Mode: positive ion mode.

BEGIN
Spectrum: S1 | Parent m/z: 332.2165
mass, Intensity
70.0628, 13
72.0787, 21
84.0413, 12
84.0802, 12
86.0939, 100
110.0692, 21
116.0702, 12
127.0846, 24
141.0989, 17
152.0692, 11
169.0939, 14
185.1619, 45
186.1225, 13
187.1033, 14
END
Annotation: The ion is C15H30N3O5+. Much of the strong signal is not assigned to this ion. Observed at 44 s.

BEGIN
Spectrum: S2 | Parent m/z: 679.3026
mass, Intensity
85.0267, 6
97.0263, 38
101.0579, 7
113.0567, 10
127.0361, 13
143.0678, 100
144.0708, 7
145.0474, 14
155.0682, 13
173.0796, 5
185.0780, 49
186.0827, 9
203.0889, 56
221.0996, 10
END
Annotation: Ion formula probably C27H51O19+. (p = 0.85). Observed at 60 s.
Annotated peaks: 85.0267: C4H5O2+ | 101.0579: C5H9O2+ | 143.0678: C7H11O3+ | 145.0474: C6H9O4+ | 155.0682: C8H11O3+ | 173.0796: C8H13O4+ | 185.0780: C9H13O4+ | 203.0889: C9H15O5+ | 221.0996: C9H17O6+

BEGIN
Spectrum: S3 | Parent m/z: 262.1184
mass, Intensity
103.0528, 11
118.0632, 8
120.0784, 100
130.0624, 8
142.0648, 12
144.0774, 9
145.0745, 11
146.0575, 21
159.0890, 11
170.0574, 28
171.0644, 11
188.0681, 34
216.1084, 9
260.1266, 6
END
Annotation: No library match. No formula scored well. Small ions: 145.0745 C9H9N2+, 118.0632 C8H8N+, 103.0528 C8H7+. Observed at 83 s.

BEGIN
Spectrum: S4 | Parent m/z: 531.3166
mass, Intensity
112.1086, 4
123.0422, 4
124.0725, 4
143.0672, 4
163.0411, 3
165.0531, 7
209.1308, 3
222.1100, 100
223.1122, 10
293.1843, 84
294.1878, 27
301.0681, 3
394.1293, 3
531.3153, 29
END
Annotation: Likely Kukoamine A, O=C(CCc1ccc(O)c(O)c1)NCCCNCCCCNCCCNC(=O)CCc1ccc(O)c(O)c1 (C28H42N4O6, [M+H]+). Likely class: Phenols. (p = 0.79). Observed at 96 s.
Possible structures for C28H42N4O6 [M+H]+ (probability): 0.79 Kukoamine A, O=C(CCc1ccc(O)c(O)c1)NCCCNCCCCNCCCNC(=O)CCc1ccc(O)c(O)c1 | 0.14 Kukoamine B, NCCCN(CCCCNCCCNC(=O)CCc1ccc(O)c(O)c1)C(=O)CCc1ccc(O)c(O)c1 | 0.07 none of these
Annotated peaks: 165.0531: C9H9O3+ (*C(=O)CCc1ccc(O)c(O)c1) | 222.1100: C12H16NO3+ (*CCCNC(=O)CCc1ccc(O)c(O)c1) | 293.1843: C16H25N2O3+ (*CCCCNCCCNC(=O)CCc1ccc(O)c(O)c1) | 531.3153: C28H43N4O6+ precursor

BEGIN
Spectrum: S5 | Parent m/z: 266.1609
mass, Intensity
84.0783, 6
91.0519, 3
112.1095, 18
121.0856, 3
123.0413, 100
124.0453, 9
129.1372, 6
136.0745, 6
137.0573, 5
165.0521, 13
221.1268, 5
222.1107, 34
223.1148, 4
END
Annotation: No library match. No formula scored well. Small ions: 129.1372 C7H17N2+. Observed at 97 s.

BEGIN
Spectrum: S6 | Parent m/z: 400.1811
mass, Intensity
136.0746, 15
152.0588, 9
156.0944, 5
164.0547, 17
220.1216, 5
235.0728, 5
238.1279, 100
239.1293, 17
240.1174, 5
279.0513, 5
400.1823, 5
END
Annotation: Ion formula probably C16H26N5O7+. (p = 0.69). Observed at 106 s.
Annotated peaks: 136.0746: C8H10NO+ | 164.0547: C6H6N5O+ | 238.1279: C10H16N5O2+ (C6H10O5 lost) | 400.1823: C16H26N5O7+ precursor

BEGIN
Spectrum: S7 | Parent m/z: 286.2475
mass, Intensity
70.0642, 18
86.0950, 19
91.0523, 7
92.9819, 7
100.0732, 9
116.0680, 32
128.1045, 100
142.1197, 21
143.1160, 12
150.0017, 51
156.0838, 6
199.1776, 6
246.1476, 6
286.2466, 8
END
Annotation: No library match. No formula scored well. Small ions: 86.0950 C5H12N+, 70.0642 C4H8N+. Possible markers: 86.0950 (leucine or isoleucine immonium), 70.0642 (proline immonium). Observed at 120 s.

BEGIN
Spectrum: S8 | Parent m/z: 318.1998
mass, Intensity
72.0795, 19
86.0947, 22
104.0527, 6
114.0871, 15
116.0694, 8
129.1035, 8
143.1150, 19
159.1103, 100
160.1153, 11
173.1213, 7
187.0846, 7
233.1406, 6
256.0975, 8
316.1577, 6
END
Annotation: Ion C14H28N3O5+, likely [M+H]+ of C14H27N3O5; structure open. Likely class: Carboxylic acids and derivatives. This scan alone may not settle the call. (p = 0.87). Observed at 125 s.
Possible structures for C14H27N3O5 [M+H]+ (probability): 0.20 Ser-Val-Leu, CC(C)CC(NC(=O)C(NC(=O)C(N)CO)C(C)C)C(=O)O | 0.10 Ser-Val-Ile, CCC(C)C(NC(=O)C(NC(=O)C(N)CO)C(C)C)C(=O)O | 0.70 none of these
Annotated peaks: 72.0795: C4H10N+ | 86.0947: C5H12N+ | 116.0694: C5H10NO2+ | 159.1103: C7H15N2O2+ (C7H13NO3 lost) | 187.0846: C11H11N2O+ (C3H17NO4 lost)

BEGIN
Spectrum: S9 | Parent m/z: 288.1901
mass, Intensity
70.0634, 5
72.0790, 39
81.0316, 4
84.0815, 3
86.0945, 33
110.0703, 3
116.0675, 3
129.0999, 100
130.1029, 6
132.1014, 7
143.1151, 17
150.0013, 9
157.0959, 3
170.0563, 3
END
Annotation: Ion C13H26N3O4+, likely [M+H]+ of C13H25N3O4; structure open. This scan alone may not settle the call. (p = 0.92). Observed at 133 s.
Possible structures for C13H25N3O4 [M+H]+ (probability): 0.07 Gly-Ile-Val, CCC(C)C(NC(=O)CN)C(=O)NC(C(=O)O)C(C)C | 0.05 Gly-Val-Ile, CCC(C)C(NC(=O)C(NC(=O)CN)C(C)C)C(=O)O | 0.88 none of these
Annotated peaks: 70.0634: C4H8N+ | 72.0790: C4H10N+ | 86.0945: C5H12N+ | 129.0999: C6H13N2O+ (C7H13NO3 lost)

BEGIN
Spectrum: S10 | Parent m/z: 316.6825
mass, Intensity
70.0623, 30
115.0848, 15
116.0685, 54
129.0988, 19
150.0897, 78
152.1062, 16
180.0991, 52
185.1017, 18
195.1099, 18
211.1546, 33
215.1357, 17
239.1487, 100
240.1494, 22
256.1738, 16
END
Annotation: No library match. No formula scored well. Small ions: 116.0685 C5H10NO2+, 115.0848 C5H11N2O+. Observed at 139 s.

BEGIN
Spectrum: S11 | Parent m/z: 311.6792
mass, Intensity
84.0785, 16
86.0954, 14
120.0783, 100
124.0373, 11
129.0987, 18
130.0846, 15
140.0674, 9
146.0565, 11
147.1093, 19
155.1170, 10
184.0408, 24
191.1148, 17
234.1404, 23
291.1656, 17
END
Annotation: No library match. No formula scored well. Small ions: 86.0954 C5H12N+. Observed at 141 s.

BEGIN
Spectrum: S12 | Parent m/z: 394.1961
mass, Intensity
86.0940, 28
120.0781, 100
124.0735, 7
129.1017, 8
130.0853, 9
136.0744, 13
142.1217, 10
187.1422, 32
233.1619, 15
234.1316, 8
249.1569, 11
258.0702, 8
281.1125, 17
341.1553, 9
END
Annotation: The ion is C19H28N3O6+. This scan alone may not settle the call. Observed at 142 s.

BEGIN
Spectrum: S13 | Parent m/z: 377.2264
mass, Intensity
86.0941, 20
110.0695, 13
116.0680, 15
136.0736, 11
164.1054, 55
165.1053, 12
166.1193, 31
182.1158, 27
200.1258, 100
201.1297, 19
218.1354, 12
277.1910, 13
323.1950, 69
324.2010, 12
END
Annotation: Ion C17H33N2O7+, likely [M+H]+ of C17H32N2O7; structure open. Observed at 145 s.

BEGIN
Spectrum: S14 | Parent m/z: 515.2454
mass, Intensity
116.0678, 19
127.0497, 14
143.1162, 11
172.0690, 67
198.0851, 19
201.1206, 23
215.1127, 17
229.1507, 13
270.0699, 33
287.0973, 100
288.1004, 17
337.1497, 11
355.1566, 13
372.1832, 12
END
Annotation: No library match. No formula scored well. Small ions: 172.0690 C6H10N3O3+. Observed at 145 s.

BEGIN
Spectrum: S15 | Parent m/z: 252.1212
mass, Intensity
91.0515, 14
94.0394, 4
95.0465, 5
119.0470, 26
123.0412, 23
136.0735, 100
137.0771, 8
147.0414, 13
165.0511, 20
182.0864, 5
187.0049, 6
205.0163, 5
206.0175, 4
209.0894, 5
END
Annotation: Ion formula probably C13H18NO4+. This spectrum alone may not be enough to confirm it. (p = 0.51). Observed at 166 s.
Annotated peaks: 119.0470: C8H7O+ (C5H11NO3 lost) | 136.0735: C8H10NO+ (C5H8O3 lost) | 147.0414: C9H7O2+ (C4H11NO2 lost)

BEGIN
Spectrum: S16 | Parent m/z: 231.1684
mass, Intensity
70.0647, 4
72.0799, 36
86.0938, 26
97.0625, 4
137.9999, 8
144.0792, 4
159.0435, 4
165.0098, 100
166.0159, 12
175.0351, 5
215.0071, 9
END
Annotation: The ion is C11H23N2O3+. This scan alone may not settle the call. Much of the strong signal is not assigned to this ion. Observed at 172 s.

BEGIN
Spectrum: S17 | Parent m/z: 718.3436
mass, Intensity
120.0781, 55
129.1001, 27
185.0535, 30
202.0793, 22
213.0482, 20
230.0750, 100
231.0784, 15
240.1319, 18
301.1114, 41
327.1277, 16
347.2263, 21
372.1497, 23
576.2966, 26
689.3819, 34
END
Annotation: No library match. No formula scored well. Observed at 187 s.

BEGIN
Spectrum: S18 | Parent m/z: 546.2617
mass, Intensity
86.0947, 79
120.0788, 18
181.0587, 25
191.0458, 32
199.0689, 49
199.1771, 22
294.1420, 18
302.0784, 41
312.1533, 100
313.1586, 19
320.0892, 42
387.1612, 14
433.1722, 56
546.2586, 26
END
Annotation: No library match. No formula scored well. Small ions: 120.0788 C8H10N+, 86.0947 C5H12N+. Possible markers: 120.0788 (phenylalanine immonium), 86.0947 (leucine or isoleucine immonium). Observed at 188 s.

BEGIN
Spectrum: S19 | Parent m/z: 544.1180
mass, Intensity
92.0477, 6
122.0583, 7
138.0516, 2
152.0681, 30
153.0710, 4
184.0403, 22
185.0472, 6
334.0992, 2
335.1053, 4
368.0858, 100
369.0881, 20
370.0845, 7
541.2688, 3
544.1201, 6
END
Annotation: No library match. No formula scored well. Neutral losses: C6H8O6 to 368.0858. Small ions: 92.0477 C6H6N+. Observed at 193 s.

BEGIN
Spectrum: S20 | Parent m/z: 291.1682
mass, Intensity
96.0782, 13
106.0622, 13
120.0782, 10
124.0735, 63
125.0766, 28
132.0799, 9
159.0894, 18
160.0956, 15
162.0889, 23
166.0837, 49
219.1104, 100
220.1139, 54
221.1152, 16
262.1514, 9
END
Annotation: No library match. No formula scored well. Small ions: 160.0956 C7H14NO3+, 159.0894 C10H11N2+, 132.0799 C9H10N+. Possible markers: 159.0894 (tryptophan immonium). Observed at 194 s.

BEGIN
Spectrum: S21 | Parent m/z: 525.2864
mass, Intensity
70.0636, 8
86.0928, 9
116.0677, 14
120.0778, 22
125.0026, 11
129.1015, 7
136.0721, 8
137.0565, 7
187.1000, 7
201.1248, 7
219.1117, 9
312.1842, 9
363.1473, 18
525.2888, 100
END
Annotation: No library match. No formula scored well. Small ions: 129.1015 C6H13N2O+, 70.0636 C4H8N+. Possible markers: 70.0636 (proline immonium). Observed at 194 s.

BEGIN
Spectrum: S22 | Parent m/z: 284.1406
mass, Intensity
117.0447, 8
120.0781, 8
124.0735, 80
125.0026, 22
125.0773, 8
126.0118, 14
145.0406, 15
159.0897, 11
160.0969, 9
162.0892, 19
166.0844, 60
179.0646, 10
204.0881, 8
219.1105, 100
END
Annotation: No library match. Tentative formulas, best first: C13H22N3O2S+ (75% of fragment height). Observed at 200 s.

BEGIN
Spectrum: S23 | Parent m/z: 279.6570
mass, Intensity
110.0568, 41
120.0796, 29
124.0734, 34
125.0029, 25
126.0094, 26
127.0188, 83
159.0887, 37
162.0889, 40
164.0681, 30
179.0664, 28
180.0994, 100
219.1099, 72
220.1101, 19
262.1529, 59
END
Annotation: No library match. No formula scored well. Observed at 202 s.

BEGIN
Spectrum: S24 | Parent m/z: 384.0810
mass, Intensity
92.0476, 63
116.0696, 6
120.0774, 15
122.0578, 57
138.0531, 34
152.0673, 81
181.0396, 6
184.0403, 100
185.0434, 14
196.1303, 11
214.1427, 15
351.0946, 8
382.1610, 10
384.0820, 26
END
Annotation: Ion C16H16F2N3O4S+, likely [M+H]+ of C16H15F2N3O4S; structure open. Likely class: Benzimidazoles. (p = 0.89). Observed at 204 s.
Possible structures for C16H15F2N3O4S [M+H]+ (probability): 0.16 COc1ccnc(CSn2cnc3c2CCC2=C3OC(F)(F)O2)c1OC | 0.09 COc1ccnc(CSc2nc3cc(OC(F)F)c(O)cc3[nH]2)c1OC (in silico) | 0.04 Pantoprazole, COc1ccnc(CS(=O)c2nc3cc(OC(F)F)ccc3[nH]2)c1OC | 0.71 none of these
Annotated peaks: 92.0476: C6H6N+ | 116.0696: C5H10NO2+ | 122.0578: C7H8NO+ | 138.0531: C7H8NO2+ | 384.0820: C16H16F2N3O4S+ precursor

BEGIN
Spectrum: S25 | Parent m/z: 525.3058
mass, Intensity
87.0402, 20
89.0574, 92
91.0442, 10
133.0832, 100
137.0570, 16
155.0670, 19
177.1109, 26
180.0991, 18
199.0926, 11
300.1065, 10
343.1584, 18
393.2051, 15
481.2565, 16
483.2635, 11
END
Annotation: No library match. No formula scored well. Observed at 247 s.

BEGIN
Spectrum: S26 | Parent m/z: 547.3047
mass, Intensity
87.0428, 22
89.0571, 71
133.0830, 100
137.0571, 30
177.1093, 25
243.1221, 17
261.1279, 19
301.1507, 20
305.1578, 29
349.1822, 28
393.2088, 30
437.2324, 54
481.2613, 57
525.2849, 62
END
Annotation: Ion formula probably C26H47N2O8S+. This spectrum alone may not be enough to confirm it. Observed at 249 s.

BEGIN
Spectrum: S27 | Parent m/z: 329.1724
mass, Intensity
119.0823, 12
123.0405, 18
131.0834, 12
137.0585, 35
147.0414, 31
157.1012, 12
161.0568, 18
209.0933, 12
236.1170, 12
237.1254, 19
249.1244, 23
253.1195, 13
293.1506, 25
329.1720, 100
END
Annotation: Ion C20H25O4+, likely [M+H]+ of C20H24O4; structure open. (p = 0.73). Observed at 255 s.
Possible structures for C20H24O4 [M+H]+ (probability): 0.35 Crocetin, CC(C=CC=C(C)C(=O)O)=CC=CC=C(C)C=CC=C(C)C(=O)O | 0.65 none of these
Annotated peaks: 131.0834: C10H11+ (C10H14O4 lost) | 137.0585: C8H9O2+ (C12H16O2 lost) | 147.0414: C9H7O2+ (C11H18O2 lost) | 209.0933: C15H13O+ (C5H12O3 lost) | 236.1170: C17H16O+• | 237.1254: C17H17O+ (C3H8O3 lost) | 249.1244: C18H17O+ (C2H8O3 lost) | 253.1195: C17H17O2+ (C3H8O2 lost) | 293.1506: C20H21O2+ (2 H2O lost) | 329.1720: C20H25O4+ precursor

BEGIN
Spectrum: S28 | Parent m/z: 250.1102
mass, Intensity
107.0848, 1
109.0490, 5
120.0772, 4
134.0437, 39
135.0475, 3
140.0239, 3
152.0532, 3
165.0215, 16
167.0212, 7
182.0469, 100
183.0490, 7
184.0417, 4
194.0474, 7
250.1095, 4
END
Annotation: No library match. Tentative formulas, best first: C10H20NO4S+ (63% of fragment height). Neutral losses: C5H8 to 182.0469. Observed at 266 s.

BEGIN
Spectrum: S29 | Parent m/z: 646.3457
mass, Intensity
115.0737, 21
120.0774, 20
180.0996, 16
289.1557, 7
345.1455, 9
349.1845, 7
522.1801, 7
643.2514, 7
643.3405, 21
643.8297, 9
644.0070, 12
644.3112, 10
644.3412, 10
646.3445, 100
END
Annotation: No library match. No formula scored well. Observed at 268 s.

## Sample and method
Sample origin: Homo sapiens
MS platform: maXis
Preparation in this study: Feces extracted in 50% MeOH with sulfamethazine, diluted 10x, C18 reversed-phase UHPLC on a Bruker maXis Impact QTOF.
Extract: 50% methanol
Material: feces
Method: C18 RP-UHPLC, Bruker maXis Impact
Treatment: no buffer
Clinical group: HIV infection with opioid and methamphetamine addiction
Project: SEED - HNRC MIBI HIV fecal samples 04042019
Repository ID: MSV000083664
